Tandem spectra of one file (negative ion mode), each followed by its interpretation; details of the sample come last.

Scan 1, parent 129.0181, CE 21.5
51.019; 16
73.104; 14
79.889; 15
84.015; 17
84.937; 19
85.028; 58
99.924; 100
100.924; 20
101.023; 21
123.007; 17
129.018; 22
Reads as inorganic or metal-containing ion. Confidence 0.80. The spectrum may be mixed. Elutes at 1093 s.

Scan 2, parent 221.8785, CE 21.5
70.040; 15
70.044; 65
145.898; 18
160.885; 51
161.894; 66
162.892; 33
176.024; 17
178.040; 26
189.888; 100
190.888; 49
Reads as inorganic or metal-containing ion. Confidence 0.80. Elutes at 1093 s.

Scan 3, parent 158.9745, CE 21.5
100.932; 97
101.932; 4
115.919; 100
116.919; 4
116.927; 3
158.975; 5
Reads as inorganic or metal-containing ion. Confidence 0.80. Elutes at 1093 s.

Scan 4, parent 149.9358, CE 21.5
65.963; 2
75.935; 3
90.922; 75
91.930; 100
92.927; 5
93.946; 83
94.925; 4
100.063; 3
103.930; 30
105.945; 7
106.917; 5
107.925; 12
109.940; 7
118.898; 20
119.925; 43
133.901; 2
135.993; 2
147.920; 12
Reads as inorganic or metal-containing ion. Confidence 0.80. Elutes at 1094 s.

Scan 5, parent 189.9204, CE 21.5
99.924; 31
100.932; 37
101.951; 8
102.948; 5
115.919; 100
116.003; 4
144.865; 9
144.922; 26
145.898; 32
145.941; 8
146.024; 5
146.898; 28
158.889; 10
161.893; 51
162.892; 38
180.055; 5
Reads as inorganic or metal-containing ion. Confidence 0.80. Elutes at 1094 s.

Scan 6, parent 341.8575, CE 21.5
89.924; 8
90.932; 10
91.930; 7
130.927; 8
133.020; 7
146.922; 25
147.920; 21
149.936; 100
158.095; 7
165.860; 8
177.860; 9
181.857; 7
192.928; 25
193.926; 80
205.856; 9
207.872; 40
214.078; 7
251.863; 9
Reads as inorganic or metal-containing ion. Confidence 0.80. Elutes at 1094 s.

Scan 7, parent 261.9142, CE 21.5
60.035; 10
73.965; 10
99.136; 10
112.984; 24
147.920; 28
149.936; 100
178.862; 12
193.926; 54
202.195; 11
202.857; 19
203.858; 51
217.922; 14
Reads as inorganic or metal-containing ion. Confidence 0.80. Elutes at 1094 s.

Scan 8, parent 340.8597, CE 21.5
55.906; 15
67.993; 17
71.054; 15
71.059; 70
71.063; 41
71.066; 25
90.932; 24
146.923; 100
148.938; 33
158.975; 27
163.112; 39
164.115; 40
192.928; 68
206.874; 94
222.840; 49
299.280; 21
Reads as inorganic or metal-containing ion. Confidence 0.80. The spectrum may be mixed. Elutes at 1094 s.

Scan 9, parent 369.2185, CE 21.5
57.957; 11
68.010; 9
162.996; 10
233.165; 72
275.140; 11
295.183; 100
Best ion formula, uncertain: C22H29N2O3-. This scan alone may not settle the call. Elutes at 1095 s.

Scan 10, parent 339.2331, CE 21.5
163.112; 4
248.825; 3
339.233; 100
Likely 2,2`-Methylenebis(6-tert-butyl-p-cresol), Cc1cc(Cc2cc(C)cc(C(C)(C)C)c2O)c(O)c(C(C)(C)C)c1 (C23H32O2, [M-H]-). Elutes at 1095 s.

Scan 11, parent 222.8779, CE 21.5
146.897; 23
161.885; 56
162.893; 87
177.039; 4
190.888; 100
Reads as inorganic or metal-containing ion. Confidence 0.80. Elutes at 1095 s.

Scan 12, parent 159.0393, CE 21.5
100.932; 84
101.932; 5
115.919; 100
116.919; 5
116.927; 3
Reads as inorganic or metal-containing ion. Confidence 0.80. The spectrum may be mixed. Elutes at 1096 s.

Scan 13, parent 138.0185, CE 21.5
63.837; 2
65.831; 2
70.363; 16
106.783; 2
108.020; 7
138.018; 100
Reads as inorganic or metal-containing ion. This scan alone may not settle the call. Confidence 0.78. Elutes at 1097 s.

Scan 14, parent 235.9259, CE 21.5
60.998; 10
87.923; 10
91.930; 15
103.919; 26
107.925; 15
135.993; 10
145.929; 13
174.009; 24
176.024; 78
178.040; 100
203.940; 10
Reads as inorganic or metal-containing ion. Confidence 0.80. Elutes at 1100 s.

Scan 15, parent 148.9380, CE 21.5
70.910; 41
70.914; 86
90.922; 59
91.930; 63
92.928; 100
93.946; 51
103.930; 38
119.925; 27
Reads as inorganic or metal-containing ion. Confidence 0.80. The spectrum may be mixed. Elutes at 1101 s.

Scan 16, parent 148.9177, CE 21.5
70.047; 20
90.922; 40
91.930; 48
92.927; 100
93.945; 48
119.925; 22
Reads as inorganic or metal-containing ion. Confidence 0.80. Elutes at 1102 s.

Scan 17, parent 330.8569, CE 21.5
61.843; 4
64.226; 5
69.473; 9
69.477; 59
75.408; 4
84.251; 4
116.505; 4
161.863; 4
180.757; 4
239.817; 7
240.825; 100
Reads as inorganic or metal-containing ion. This scan alone may not settle the call. Confidence 0.78. Elutes at 1102 s.

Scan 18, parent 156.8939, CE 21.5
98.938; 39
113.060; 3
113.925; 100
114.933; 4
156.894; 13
Reads as inorganic or metal-containing ion. Confidence 0.80. The spectrum may be mixed. Elutes at 1102 s.

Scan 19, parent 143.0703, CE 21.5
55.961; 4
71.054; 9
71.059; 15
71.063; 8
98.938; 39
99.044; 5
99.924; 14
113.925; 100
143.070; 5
Reads as inorganic or metal-containing ion. Confidence 0.80. The spectrum may be mixed. Elutes at 1102 s.

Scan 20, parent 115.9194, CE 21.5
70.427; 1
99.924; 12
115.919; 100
Reads as inorganic or metal-containing ion. This scan alone may not settle the call. Confidence 0.78. Elutes at 1103 s.

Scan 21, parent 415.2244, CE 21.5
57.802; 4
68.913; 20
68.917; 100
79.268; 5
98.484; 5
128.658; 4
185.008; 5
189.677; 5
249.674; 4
Best ion formula, uncertain: C23H31N2O5-. Another ion of the same compound would help confirm this. Some main peaks are unassigned, so the spectrum may be mixed. Elutes at 1104 s.

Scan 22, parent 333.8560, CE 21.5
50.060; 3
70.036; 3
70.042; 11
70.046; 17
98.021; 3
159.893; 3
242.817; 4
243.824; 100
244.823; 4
Reads as inorganic or metal-containing ion. This scan alone may not settle the call. Confidence 0.78. Elutes at 1105 s.

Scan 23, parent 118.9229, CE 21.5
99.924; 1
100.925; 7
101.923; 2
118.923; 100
Reads as inorganic or metal-containing ion. Confidence 0.80. Elutes at 1106 s.

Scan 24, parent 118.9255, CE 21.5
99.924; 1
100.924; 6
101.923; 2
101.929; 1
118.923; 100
Reads as inorganic or metal-containing ion. Confidence 0.80. Elutes at 1106 s.

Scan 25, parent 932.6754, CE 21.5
255.233; 16 (C16H31O2-)
279.233; 49 (C18H31O2-)
452.280; 4
714.508; 100 (C39H73NO8P-)
Best ion formula, uncertain: C54H95NO9P-. Confidence 0.60. Elutes at 1106 s.

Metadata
Source: Solanum lycopersicum
Mass spectrometer: Thermo Q Exactive Plus Orbitrap
Study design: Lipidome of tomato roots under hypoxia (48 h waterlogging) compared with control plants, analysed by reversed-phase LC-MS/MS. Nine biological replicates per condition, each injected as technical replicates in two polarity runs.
Treatment: control (no waterlogging)
Method: C30 reversed phase, negative mode
Extract: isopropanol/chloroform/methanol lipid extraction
Strain: Moneymaker
Material: roots
Study: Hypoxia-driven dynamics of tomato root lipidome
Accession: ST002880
